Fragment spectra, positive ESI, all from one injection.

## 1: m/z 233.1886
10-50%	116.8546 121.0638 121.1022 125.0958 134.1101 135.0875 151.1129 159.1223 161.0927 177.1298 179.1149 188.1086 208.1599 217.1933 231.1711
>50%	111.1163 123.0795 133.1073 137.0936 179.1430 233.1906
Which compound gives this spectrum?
Best ion formula, uncertain: C16H25O+. A better scan would help confirm this. RT 8.7 min.

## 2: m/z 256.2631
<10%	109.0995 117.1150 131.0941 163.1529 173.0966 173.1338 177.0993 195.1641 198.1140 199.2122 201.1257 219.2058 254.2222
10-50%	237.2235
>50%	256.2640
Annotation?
Best ion formula, uncertain: C16H34NO+. A better scan would help confirm this. RT 8.9 min.

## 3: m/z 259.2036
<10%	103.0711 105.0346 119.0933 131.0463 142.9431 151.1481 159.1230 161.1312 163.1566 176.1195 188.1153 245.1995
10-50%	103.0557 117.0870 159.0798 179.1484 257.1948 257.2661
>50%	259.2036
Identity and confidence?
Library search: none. Formula: undetermined. Small ions: 151.1481 C11H19+. RT 8.9 min.

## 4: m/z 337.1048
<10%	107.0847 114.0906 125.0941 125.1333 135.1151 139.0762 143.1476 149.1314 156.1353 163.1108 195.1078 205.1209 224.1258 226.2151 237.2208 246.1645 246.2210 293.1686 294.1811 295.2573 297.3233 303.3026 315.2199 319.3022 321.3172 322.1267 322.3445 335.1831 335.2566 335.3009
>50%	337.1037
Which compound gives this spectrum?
Best ion formula, uncertain: C18H18NaO5+. RT 9.1 min.

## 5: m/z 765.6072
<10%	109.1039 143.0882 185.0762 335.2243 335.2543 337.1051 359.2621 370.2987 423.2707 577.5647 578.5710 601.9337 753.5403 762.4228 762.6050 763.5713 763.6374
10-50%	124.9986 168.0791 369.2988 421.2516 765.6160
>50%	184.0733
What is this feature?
Best ion formula, uncertain: C41H86N2O8P+. RT 9.3 min.
Annotated peaks: 765.6160 C41H86N2O8P+ precursor | 577.5647 C37H73N2O2+ | 369.2988 C22H41O4+ | 335.2543 C16H35N2O5+ | 184.0733 C5H15NO4P+ | 168.0791 C5H15NO3P+ | 124.9986 C4HN2O3+

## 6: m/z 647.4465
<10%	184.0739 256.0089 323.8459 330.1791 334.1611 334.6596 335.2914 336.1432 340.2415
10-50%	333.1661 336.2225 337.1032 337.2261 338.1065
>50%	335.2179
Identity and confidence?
The ion is C36H64NaO8+. RT 9.4 min.

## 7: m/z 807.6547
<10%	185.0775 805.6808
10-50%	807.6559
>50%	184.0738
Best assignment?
The ion is C44H92N2O8P+. A better scan would help confirm this. RT 9.5 min.
Annotated peaks: 807.6559 C44H92N2O8P+ precursor | 184.0738 C5H15NO4P+

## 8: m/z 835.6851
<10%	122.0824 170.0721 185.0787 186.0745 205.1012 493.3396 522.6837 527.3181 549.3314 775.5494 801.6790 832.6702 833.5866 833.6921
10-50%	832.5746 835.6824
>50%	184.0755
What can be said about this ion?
Best ion formula, uncertain: C46H96N2O8P+. RT 9.7 min.
Annotated peaks: 835.6824 C46H96N2O8P+ precursor | 493.3396 C24H50N2O6P+ | 205.1012 C16H13+ | 184.0755 C12H10NO+ | 122.0824 C4H12NO3+

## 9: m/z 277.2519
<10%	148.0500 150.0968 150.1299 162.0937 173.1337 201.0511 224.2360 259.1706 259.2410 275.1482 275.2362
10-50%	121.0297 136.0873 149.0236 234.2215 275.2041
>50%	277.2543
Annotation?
Best ion formula, uncertain: C19H33O+. A better scan would help confirm this. RT 9.7 min.

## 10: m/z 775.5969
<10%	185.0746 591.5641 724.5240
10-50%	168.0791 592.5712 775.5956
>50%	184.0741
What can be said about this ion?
Best ion formula, uncertain: C42H84N2O8P+. A better scan would help confirm this. RT 9.8 min.
Annotated peaks: 775.5956 C42H84N2O8P+ precursor | 184.0741 C5H15NO4P+ | 168.0791 C5H15NO3P+

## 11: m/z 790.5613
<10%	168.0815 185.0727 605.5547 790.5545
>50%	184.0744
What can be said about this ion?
Ion C42H81NO10P+, likely [M+H]+ of C42H80NO10P; structure open. RT 9.9 min.
Annotated peaks: 790.5545 C42H81NO10P+ precursor | 605.5547 C39H73O4+ | 184.0744 C5H15NO4P+ | 168.0815 C12H10N+

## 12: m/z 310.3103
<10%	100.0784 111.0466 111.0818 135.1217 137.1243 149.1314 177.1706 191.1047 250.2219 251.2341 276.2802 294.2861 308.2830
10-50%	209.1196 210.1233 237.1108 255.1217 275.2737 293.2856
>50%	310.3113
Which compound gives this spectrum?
Best ion formula, uncertain: C20H40NO+. RT 9.9 min.

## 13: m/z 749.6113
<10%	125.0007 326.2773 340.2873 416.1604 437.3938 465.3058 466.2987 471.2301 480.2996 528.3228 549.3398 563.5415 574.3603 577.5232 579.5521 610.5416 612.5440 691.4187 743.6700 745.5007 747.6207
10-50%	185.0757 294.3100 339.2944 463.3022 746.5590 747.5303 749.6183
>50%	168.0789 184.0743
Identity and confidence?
A weak lead: PC O-33:1, C41H82NO7P, [M+NH4]+. A better scan would help confirm this. RT 10.1 min.
Annotated peaks: 749.6183 C41H86N2O7P+ precursor | 563.5415 C37H71O3+ | 340.2873 C20H38NO3+ | 184.0743 C5H15NO4P+ | 168.0789 C5H15NO3P+ | 125.0007 C2H6O4P+

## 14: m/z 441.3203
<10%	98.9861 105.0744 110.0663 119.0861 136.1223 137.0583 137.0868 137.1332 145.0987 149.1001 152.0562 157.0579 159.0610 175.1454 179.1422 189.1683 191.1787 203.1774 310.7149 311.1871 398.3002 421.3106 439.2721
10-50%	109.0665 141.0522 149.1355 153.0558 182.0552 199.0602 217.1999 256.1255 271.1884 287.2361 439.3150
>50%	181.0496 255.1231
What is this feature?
Best ion formula, uncertain: C25H45O6+. This spectrum alone may not be enough to confirm it. RT 10.1 min.
Chance of each structure for C25H44O6 [M+H]+: CCCCCCC(C)(C)c1ccc(OCCOCCOCCOCCOCCO)cc1: 0.15 | CCCCCCCCCc1ccc(OCCOCCOCCOCCOCCO)cc1: 0.08 | none of these: 0.77
Annotated peaks: 311.1871 C17H27O5+ | 255.1231 C13H19O5+ | 199.0602 C9H11O5+ | 191.1787 C14H23+ | 181.0496 C9H9O4+ | 179.1422 C12H19O+ | 153.0558 C8H9O3+ | 137.1332 C10H17+ | 119.0861 C9H11+

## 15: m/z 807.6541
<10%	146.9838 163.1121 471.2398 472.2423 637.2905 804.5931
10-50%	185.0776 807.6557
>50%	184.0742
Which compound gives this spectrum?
Best ion formula, uncertain: C44H92N2O8P+. RT 10.1 min.
Annotated peaks: 807.6557 C44H92N2O8P+ precursor | 184.0742 C5H15NO4P+ | 163.1121 C11H15O+ | 146.9838 C4H4O4P+

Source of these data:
Organism or sample type: Tunicata
Instrument: Bruker Maxis qTOF
Study design: Extracts of South African tunicates were profiled by LC-MS/MS for molecular networking. The runs are individual collected specimens with no designed comparison.
Preparation in this study: Tunicate extracts analysed on a Bruker Maxis qTOF mass spectrometer.
Material: tunicate extract
Setting: South Africa marine collection
Method: Bruker Maxis qTOF
Title: South African Tunicate Collection
Tags: Tunicates
Accession: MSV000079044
